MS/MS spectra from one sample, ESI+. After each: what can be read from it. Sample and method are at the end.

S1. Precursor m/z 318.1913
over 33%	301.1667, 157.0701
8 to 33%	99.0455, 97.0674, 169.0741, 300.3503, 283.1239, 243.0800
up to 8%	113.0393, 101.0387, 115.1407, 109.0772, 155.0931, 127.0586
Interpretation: The ion is C15H28NO6+. This scan alone may not settle the call. RT = 0.5 min

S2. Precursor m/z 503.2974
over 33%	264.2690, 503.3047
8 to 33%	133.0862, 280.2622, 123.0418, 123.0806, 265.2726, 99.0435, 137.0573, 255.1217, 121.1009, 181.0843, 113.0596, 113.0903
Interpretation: Ion formula probably C27H44NaO7+. This scan alone may not settle the call. RT = 0.5 min

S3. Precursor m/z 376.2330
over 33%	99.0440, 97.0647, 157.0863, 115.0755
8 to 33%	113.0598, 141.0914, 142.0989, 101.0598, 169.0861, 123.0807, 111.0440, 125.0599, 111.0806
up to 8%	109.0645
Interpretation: Formula candidates: C18H34NO7+ (93% of fragment height). If C18H34NO7+: fragment formulas: 169.0861 C9H13O3+, 157.0863 C8H13O3+, 141.0914 C8H13O2+, 125.0599 C7H9O2+, 123.0807 C8H11O+, 115.0755 C6H11O2+, 113.0598 C6H9O2+, 111.0806 C7H11O+, 111.0440 C6H7O2+, 109.0645 C7H9O+, 101.0598 C5H9O2+, 99.0440 C5H7O2+, 97.0647 C6H9O+. RT = 0.6 min

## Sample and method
Mass spectrometer: LTQ Velos ETD
Study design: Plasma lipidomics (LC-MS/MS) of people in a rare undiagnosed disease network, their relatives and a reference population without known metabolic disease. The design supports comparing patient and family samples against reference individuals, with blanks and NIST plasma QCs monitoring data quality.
Method: LC-MS/MS lipidomics positive mode
Run type: pooled QC
Study: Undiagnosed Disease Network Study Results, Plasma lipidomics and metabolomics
